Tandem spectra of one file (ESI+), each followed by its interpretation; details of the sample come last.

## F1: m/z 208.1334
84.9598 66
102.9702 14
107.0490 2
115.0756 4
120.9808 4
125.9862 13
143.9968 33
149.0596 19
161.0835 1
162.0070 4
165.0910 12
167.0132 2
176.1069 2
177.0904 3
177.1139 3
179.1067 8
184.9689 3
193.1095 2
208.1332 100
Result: The ion is C12H18NO2+. Observed at 116 s.

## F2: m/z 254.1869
109.1012 4
114.0662 16 C4H8N3O+ (loss of C9H16O)
141.1272 7 C9H17O+ (loss of C4H7N3O)
151.1230 7 C9H15N2+ (loss of C4H9NO2)
194.1652 6 C11H20N3+ (loss of C2H4O2)
222.1602 100 C12H20N3O+ (loss of CH4O)
254.1870 37 precursor
Result: C13H24N3O2+; most likely C13H23N3O2 as [M+H]+. No structure assigned. Observed at 183 s.

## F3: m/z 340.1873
114.0662 100 C4H8N3O+
131.0854 2
135.0804 2
262.1551 3
281.0538 7
290.1508 6 C15H20N3O3+ (loss of CH6O2)
308.1604 62 C15H22N3O4+ (loss of CH4O)
340.1867 39 precursor
Result: Ion formula probably C16H26N3O5+. Observed at 134 s.

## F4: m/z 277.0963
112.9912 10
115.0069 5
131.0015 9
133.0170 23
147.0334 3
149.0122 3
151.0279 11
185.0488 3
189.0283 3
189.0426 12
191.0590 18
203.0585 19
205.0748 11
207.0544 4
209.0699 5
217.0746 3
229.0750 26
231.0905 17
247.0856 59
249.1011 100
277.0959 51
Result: Probably not a sample metabolite as such: calcium adduct ion, CaC10H21O6+. Observed at 124 s.

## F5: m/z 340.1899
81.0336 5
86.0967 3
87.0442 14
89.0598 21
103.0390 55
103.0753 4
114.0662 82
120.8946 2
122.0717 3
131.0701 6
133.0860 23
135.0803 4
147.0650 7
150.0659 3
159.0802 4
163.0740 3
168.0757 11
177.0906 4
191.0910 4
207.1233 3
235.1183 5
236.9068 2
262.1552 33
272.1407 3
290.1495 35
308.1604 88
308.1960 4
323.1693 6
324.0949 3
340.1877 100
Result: Small ions: 103.0390 C4H7O3+, 89.0598 C4H9O2+, 87.0442 C4H7O2+. Possible markers: 89.0598 (polyethylene glycol unit). No confident formula. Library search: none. Observed at 148 s.

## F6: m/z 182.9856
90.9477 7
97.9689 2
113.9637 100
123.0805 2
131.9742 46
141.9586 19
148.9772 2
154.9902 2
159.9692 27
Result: Likely inorganic or metal-containing ion. Observed at 125 s.

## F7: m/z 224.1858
99.0806 4
106.9983 3
113.9639 19
115.0756 3
117.0910 100 C6H13O2+ (loss of C4H13NO2)
131.9742 9
141.9585 16
155.9748 5
159.9693 19
164.0833 5
165.0549 5
175.1325 11 C9H19O3+ (loss of CH7NO)
177.9565 4
192.1017 5
193.1435 70 C9H21O4+ (loss of CH5N)
196.0694 2
200.9723 5
204.0199 5
206.1179 23
206.1527 2
207.1257 5
Result: C10H26NO4+; most likely C10H22O4 as [M+NH4]+. No structure assigned. Class: Organooxygen compounds. Observed at 130 s.

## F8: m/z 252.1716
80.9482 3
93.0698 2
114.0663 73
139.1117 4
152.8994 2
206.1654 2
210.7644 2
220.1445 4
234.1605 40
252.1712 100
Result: Mass differences fit H2O to 234.1605. Ranked ion formulas (unconfirmed): C13H22N3O2+ (score 0.80, explains 83%). Top candidate: [M+H]+ of C13H21N3O2. Assuming C13H22N3O2+: main product ions: 234.1605 C13H20N3O+, 220.1445 C12H18N3O+, 139.1117 C9H15O+, 114.0663 C4H8N3O+. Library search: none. Observed at 174 s.

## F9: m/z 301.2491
81.0702 1 C6H9+
84.0445 4 C4H6NO+
85.0523 6
86.0602 10 C4H8NO+
102.0549 1 C4H8NO2+ (loss of C12H25NO)
116.1068 2 C6H14NO+ (loss of C10H19NO2)
123.1166 1 C9H15+ (loss of C7H18N2O3)
168.1383 3 C10H18NO+ (loss of C6H15NO2)
224.1647 3 C13H22NO2+ (loss of C3H11NO)
242.1752 18 C13H24NO3+ (loss of C3H9N)
301.2488 100 precursor
Result: Ion formula probably C16H33N2O3+. Observed at 186 s.

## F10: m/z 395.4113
84.0811 2
95.0858 2
140.1434 72 C9H18N+ (*C1CC(C)(C)NC(C)(C)C1)
223.9728 2
239.2477 3
282.2908 12 C17H36N3+ (loss of C7H15N)
395.4109 100 precursor
Result: Likely HALS: 61260-55-7, CC1(C)CC(NCCCCCCNC2CC(C)(C)NC(C)(C)C2)CC(C)(C)N1 (C24H50N4, [M+H]+). Observed at 183 s.
Ranked candidates for C24H50N4 [M+H]+: HALS: 61260-55-7, CC1(C)CC(NCCCCCCNC2CC(C)(C)NC(C)(C)C2)CC(C)(C)N1 (0.74); CC1NC(C)(C)CC(NCCCCCCNC2CC(C)(C)NC(C)C2C)C1C (0.05); not listed (0.21)

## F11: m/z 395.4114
82.0237 1
84.0808 4 C5H10N+ tetrahydropyridinium (piperidine type)
126.1278 3 C8H16N+
140.1433 68 C9H18N+ (*C1CC(C)(C)NC(C)(C)C1)
239.2472 3 C15H31N2+ (*CCCCCCNC1CC(C)(C)NC(C)(C)C1)
256.2737 2
267.7397 2
282.2896 11 C17H36N3+ (loss of C7H15N)
356.2538 2
395.4106 100 precursor
Result: Likely HALS: 61260-55-7, CC1(C)CC(NCCCCCCNC2CC(C)(C)NC(C)(C)C2)CC(C)(C)N1 (C24H50N4, [M+H]+). Observed at 188 s.
Ranked candidates for C24H50N4 [M+H]+: HALS: 61260-55-7, CC1(C)CC(NCCCCCCNC2CC(C)(C)NC(C)(C)C2)CC(C)(C)N1 (0.74); CC1NC(C)(C)CC(NCCCCCCNC2CC(C)(C)NC(C)C2C)C1C (0.05); not listed (0.21)

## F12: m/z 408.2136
86.0965 56 C5H12N+
90.9766 5
102.0551 2
120.0808 100 C8H10N+
148.0606 14 C5H10NO4+
233.1651 59 C14H21N2O+ (loss of C6H9NO5)
261.1606 15 C15H21N2O2+ (loss of C5H9NO4)
295.1297 18 C14H19N2O5+ (loss of C6H11NO)
366.8379 2
Result: C20H30N3O6+; most likely C20H29N3O6 as [M+H]+. No structure assigned. Class: Polypeptides. Observed at 140 s.
Ranked candidates for C20H29N3O6 [M+H]+: Leu-Phe-Glu, CC(C)CC(N)C(=O)NC(Cc1ccccc1)C(=O)NC(CCC(=O)O)C(=O)O (0.28); Ile-Phe-Glu, CCC(C)C(N)C(=O)NC(Cc1ccccc1)C(=O)NC(CCC(=O)O)C(=O)O (0.17); not listed (0.55)

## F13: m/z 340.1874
81.0336 3
114.0663 100 C4H8N3O+
122.0714 2
131.0856 2
146.0925 4 C5H12N3O2+ (loss of C11H14O3)
149.0961 2
177.0909 3
262.1550 7 C14H20N3O2+ (loss of C2H6O3)
290.1501 10 C15H20N3O3+ (loss of CH6O2)
308.1604 70 C15H22N3O4+ (loss of CH4O)
340.1869 46 precursor
Result: Ion formula probably C16H26N3O5+. Observed at 145 s.

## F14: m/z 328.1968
86.0965 4
87.0443 3
89.0598 100 C4H9O2+
107.0705 3
133.0859 73 C6H13O3+ (loss of C7H17NO5)
169.1336 47
177.1122 23 C8H17O4+ (loss of C5H13NO4)
183.1487 3
195.1228 5 C8H19O5+ (loss of C5H11NO3)
197.1287 24
205.1073 6
211.1438 2
215.1391 17
229.1544 5
231.1704 4
239.1486 4
283.1752 64 C12H27O7+ (loss of CH3NO)
311.1708 14 C13H27O8+ (loss of NH3)
328.1991 6 precursor
Result: Tentatively O=COCCOCCOCCOCCOCCOCCO (C13H26O8, [M+NH4]+). Observed at 138 s.
Ranked candidates for C13H26O8 [M+NH4]+: O=COCCOCCOCCOCCOCCOCCO (0.61); not listed (0.39)

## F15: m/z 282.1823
91.0543 3
95.0855 2
109.1014 3
114.0663 84 C4H8N3O+ (loss of C10H16O2)
146.0927 3
222.1609 3
250.1551 100 C13H20N3O2+ (loss of CH4O)
282.1822 48 precursor
Result: Ion formula probably C14H24N3O3+. Observed at 154 s.

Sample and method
Source: Tunicata
MS platform: 6545 Q-TOF LC/MS
Preparation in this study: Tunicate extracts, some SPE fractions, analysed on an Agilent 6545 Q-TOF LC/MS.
Material: tunicate
Method: Agilent 6545 Q-TOF LC/MS
Title: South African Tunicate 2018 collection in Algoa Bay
